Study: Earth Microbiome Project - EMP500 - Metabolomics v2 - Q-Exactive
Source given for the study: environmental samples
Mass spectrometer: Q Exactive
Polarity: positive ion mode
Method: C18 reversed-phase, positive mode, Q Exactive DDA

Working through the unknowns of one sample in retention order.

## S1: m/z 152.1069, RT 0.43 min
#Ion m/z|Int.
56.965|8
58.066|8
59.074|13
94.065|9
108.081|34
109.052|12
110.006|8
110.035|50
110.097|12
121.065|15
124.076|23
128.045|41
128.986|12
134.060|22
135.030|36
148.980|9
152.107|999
Tentative composition C9H14NO+.

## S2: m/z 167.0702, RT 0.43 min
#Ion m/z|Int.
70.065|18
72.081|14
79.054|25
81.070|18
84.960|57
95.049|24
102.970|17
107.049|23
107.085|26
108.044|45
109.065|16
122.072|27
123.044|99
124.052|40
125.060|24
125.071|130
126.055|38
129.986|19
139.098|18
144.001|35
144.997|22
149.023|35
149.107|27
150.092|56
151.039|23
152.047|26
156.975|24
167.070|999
Neutral losses: C2H2O to 125.060, C2H4O2 to 107.049, C3H2O3 to 81.070. By mass alone: 126.055 C6H8NO2+, 125.071 C6H9N2O+, 123.044 C7H7O2+, 122.072 C6H8N3+, 109.065 C7H9O+, 108.044 C6H6NO+, 107.085 C8H11+, 107.049 C7H7O+, 95.049 C6H7O+, 81.070 C6H9+, 79.054 C6H7+. Formula: undetermined. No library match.

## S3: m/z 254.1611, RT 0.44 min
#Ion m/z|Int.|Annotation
167.118|86|C9H15N2O+ (C2H5N3O lost)
194.129|152|C10H16N3O+ (CH4N2O lost)
195.113|999|C10H15N2O2+ (CH5N3 lost)
237.135|57|C11H17N4O2+ (NH3 lost)
254.161|873|C11H20N5O2+ (precursor)
Tentatively Verpacamide A, NC(N)=NCCCC1NC(=O)C2CCCN2C1=O or a related isomer (C11H19N5O2, [M+H]+). Class: Carboxylic acids and derivatives.
Chance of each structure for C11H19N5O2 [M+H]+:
Verpacamide A, NC(N)=NCCCC1NC(=O)C2CCCN2C1=O (0.60)
not listed (0.40)

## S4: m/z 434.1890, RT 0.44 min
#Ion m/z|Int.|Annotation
70.065|84|C4H8N+
72.081|190|C4H10N+
79.959|27|
84.081|32|C5H10N+
97.933|29|
112.039|64|C5H6NO2+
112.112|60|C7H14N+
127.087|130|C6H11N2O+
169.097|304|C8H13N2O2+
183.112|35|C9H15N2O2+
201.069|227|
240.171|57|C12H22N3O2+ (C5H10N2O2S2 lost)
257.197|49|C12H25N4O2+ (C5H7NO2S2 lost)
266.096|33|C12H16N3O2S+ (C5H16N2O2S lost)
267.184|29|
272.141|36|
285.221|30|
302.126|28|
306.130|59|C12H24N3O2S2+ (C5H8N2O2 lost)
323.158|123|C12H27N4O2S2+ (C5H5NO2 lost)
374.168|45|C15H28N5O2S2+ (C2H4O2 lost)
392.181|68|
416.178|79|C17H30N5O3S2+ (H2O lost)
434.190|999|C17H32N5O4S2+ (precursor)
Ion C17H32N5O4S2+, likely [M+H]+ of C17H31N5O4S2; structure open.

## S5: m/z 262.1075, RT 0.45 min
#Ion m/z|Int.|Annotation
60.081|46|C3H10N+
80.058|17|
84.081|33|C5H10N+ (C9H6O4 lost)
85.028|247|C4H5O2+ (C10H11NO2 lost)
87.878|16|
102.091|18|
122.951|16|
130.086|42|C6H12NO2+ (C8H4O2 lost)
145.049|30|C6H9O4+ (C8H7N lost)
162.091|24|C10H12NO+ (C4H4O3 lost)
170.995|18|
178.086|27|C10H12NO2+ (C4H4O2 lost)
188.070|77|C11H10NO2+ (C3H6O2 lost)
193.972|18|
194.034|19|
202.085|21|
203.093|30|C12H13NO2+•
216.123|52|
225.780|16|
230.081|59|C13H12NO3+ (CH4O lost)
232.061|21|C12H10NO4+ (C2H6 lost)
244.117|28|
244.155|209|
245.104|40|C14H15NO3+•
256.858|17|
262.107|999|C14H16NO4+ (precursor)
Tentative composition C14H16NO4+.

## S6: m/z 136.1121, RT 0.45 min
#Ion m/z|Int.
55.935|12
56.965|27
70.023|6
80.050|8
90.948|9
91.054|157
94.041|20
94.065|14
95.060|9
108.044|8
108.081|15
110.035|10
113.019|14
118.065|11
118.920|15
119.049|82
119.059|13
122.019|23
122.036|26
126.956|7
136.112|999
The ion is C9H14N+.

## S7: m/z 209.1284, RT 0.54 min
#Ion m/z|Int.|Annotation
70.065|132|C4H8N+ (C7H9NO2 lost)
84.045|30|C4H6NO+ (C7H11NO lost)
121.065|72|C8H9O+ (C3H8N2O lost)
127.941|25|
129.824|28|
149.059|77|C9H9O2+ (C2H8N2 lost)
149.107|57|C9H13N2+ (C2H4O2 lost)
149.874|25|
159.044|43|
163.039|37|
177.054|200|
185.926|31|
191.118|172|C11H15N2O+ (H2O lost)
192.102|38|C11H14NO2+ (NH3 lost)
203.938|40|
209.128|999|C11H17N2O2+ (precursor)
Tentative composition C11H17N2O2+.

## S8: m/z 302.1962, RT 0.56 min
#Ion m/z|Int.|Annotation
81.070|62|C6H9+
102.091|999|C5H12NO+
123.044|69|C7H7O2+ (C8H21NO3 lost)
123.117|275|C9H15+ (C6H13NO5 lost)
139.039|39|
151.039|67|C8H7O3+ (C7H21NO2 lost)
162.076|59|C6H12NO4+ (C9H16O lost)
202.107|160|C9H16NO4+ (C6H12O lost)
302.196|708|C15H28NO5+ (precursor)
Tentatively CC1(C)CC(OC(=O)CCC(=O)O)CC(C)(C)N1CCO or a related isomer (C15H27NO5, [M+H]+).
Chance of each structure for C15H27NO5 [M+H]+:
CC1(C)CC(O)CC(C)(C)N1CCOC(=O)CCC(=O)O (0.30)
CC1(C)CC(OC(=O)CCC(=O)O)CC(C)(C)N1CCO (0.30)
not listed (0.40)

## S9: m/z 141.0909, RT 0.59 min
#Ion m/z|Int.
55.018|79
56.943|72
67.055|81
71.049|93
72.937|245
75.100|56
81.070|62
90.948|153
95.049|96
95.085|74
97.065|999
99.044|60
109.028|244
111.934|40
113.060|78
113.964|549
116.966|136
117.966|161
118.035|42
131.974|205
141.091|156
The ion is C8H13O2+. Some main peaks are unassigned, so the spectrum may be mixed.

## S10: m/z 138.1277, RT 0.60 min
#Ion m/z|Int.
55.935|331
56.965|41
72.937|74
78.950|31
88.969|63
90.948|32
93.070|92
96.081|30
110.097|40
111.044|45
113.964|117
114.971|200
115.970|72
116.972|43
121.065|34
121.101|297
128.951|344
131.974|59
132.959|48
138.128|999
The ion is C9H16N+. This scan alone may not settle the call.

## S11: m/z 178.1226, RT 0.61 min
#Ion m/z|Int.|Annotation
56.965|46|
58.066|197|C3H8N+ (C8H8O lost)
91.054|102|C7H7+ (C4H9NO lost)
119.049|354|C8H7O+ (C3H9N lost)
121.161|44|
136.076|222|C8H10NO+ (C3H6 lost)
146.060|72|
146.099|51|
154.942|51|
160.075|93|
172.953|272|
178.122|999|C11H16NO+ (precursor)
Ion C11H16NO+, likely [M+H]+ of C11H15NO; structure open. This scan alone may not settle the call.

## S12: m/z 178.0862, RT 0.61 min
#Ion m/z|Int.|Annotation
55.045|21|
58.066|89|C3H8N+ (C7H4O2 lost)
66.063|24|
91.054|47|C7H7+ (C3H5NO2 lost)
119.049|169|C8H7O+ (C2H5NO lost)
136.076|164|C8H10NO+ (C2H2O lost)
150.091|41|C9H12NO+ (CO lost)
154.942|72|
160.076|59|C10H10NO+ (H2O lost)
172.953|300|
178.086|999|C10H12NO2+ (precursor)
The ion is C10H12NO2+.

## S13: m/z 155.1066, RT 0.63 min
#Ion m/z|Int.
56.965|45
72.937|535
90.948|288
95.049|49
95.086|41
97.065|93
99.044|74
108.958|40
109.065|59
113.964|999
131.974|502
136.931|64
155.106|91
Ion C9H15O2+, likely [M+H]+ of C9H14O2; structure open. Some main peaks are unassigned, so the spectrum may be mixed.

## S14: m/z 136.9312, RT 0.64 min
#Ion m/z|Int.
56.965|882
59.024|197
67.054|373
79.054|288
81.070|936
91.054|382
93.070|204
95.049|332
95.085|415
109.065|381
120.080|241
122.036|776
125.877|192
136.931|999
Neutral losses: HPO3 to 56.965. Formula: undetermined. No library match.

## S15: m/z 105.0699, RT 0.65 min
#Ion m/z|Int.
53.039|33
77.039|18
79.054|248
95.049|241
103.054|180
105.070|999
The ion is C8H9+. May be an in-source fragment.

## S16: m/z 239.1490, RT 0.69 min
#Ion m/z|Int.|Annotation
71.877|56|
77.881|55|
89.060|999|C4H9O2+ (C6H14O4 lost)
104.998|58|
133.086|327|C6H13O3+ (C4H10O3 lost)
146.013|60|
Tentatively pentaethylene glycol, OCCOCCOCCOCCOCCO (C10H22O6, [M+H]+).
Chance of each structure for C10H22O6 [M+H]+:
pentaethylene glycol, OCCOCCOCCOCCOCCO (0.68)
not listed (0.32)

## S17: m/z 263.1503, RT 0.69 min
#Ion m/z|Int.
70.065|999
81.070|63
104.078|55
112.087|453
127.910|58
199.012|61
Ranked ion formulas (unconfirmed): C13H19N4O2+, score 0.69. Under C13H19N4O2+: main product ions: 112.087 C5H10N3+, 81.070 C6H9+, 70.065 C4H8N+. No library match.

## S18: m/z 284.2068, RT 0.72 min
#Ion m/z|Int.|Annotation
53.942|52|
89.060|204|C4H9O2+ (C8H21NO4 lost)
105.070|485|C8H9+ (C4H21NO6 lost)
133.086|140|C6H13O3+ (C6H17NO3 lost)
134.096|216|
239.149|211|C10H23O6+ (C2H7N lost)
266.139|999|
The ion is C12H30NO6+. This scan alone may not settle the call.

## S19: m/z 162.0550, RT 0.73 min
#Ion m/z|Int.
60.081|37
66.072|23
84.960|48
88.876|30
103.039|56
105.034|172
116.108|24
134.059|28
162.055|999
Ion C9H8NO2+, likely [M+H]+ of C9H7NO2; structure open.
